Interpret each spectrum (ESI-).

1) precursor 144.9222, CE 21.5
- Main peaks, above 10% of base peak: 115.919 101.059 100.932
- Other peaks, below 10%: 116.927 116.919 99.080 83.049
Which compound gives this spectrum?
Likely inorganic or metal-containing ion. Eluted at 38.2 min.

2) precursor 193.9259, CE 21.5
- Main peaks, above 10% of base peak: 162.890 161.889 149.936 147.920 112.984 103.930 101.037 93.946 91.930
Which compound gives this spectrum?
Likely inorganic or metal-containing ion. The spectrum may be mixed. Eluted at 38.2 min.

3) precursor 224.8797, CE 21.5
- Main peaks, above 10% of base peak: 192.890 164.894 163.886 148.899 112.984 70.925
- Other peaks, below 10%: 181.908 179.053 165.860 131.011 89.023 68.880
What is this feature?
Likely inorganic or metal-containing ion. Eluted at 38.2 min.

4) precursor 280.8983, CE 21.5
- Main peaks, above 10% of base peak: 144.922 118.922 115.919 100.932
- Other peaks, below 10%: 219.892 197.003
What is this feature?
Likely inorganic or metal-containing ion. Eluted at 38.2 min.

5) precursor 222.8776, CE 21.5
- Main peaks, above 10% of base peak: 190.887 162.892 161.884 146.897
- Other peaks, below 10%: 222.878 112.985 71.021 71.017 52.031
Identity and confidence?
Likely inorganic or metal-containing ion. Eluted at 38.2 min.

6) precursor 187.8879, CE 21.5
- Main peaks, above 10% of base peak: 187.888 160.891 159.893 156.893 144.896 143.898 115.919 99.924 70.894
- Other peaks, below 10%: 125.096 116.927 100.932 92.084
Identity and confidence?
Likely inorganic or metal-containing ion. Eluted at 38.2 min.

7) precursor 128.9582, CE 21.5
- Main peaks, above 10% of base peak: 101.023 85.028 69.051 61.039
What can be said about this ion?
Likely inorganic or metal-containing ion. This scan alone may not settle the call. The spectrum may be mixed. Eluted at 38.2 min.

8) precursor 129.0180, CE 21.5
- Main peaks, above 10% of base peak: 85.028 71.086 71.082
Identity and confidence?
Likely inorganic or metal-containing ion. This scan alone may not settle the call. The spectrum may be mixed. Eluted at 38.2 min.

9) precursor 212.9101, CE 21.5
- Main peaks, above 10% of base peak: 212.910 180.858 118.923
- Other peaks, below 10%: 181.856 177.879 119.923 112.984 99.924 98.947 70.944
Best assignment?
Likely inorganic or metal-containing ion. Eluted at 38.2 min.

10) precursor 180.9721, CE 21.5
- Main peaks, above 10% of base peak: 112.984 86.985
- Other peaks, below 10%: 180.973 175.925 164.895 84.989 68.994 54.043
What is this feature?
Likely inorganic or metal-containing ion. Eluted at 38.2 min.

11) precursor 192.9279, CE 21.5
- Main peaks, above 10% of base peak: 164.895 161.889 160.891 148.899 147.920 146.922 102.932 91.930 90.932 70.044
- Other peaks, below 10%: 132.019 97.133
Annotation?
Likely inorganic or metal-containing ion. The spectrum may be mixed. Eluted at 38.2 min.

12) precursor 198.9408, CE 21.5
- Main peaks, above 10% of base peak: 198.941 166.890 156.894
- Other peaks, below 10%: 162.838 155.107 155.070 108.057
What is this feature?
Likely inorganic or metal-containing ion. Eluted at 38.2 min.

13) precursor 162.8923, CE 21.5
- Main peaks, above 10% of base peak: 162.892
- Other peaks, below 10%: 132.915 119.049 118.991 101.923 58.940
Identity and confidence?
Likely inorganic or metal-containing ion. Eluted at 38.2 min.

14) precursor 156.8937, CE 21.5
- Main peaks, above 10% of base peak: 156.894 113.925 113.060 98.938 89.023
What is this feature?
Likely inorganic or metal-containing ion. The spectrum may be mixed. Eluted at 38.2 min.

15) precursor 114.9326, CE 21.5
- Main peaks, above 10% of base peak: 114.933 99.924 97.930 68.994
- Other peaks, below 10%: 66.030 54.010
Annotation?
Likely inorganic or metal-containing ion. This scan alone may not settle the call. The spectrum may be mixed. Eluted at 38.2 min.

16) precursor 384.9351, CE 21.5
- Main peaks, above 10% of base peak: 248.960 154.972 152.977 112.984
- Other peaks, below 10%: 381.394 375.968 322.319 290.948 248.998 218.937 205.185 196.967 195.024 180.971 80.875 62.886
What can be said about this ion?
Likely inorganic or metal-containing ion. Eluted at 38.2 min.

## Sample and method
Organism: Solanum lycopersicum
MS platform: Thermo Q Exactive Plus Orbitrap
Preparation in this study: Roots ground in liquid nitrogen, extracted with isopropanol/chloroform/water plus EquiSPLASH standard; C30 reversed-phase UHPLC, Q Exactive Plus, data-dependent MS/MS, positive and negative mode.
Material: roots
Extract: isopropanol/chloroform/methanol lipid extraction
Method: C30 reversed phase, negative mode
Treatment: hypoxia (48 h waterlogging)
Strain: Moneymaker
Study: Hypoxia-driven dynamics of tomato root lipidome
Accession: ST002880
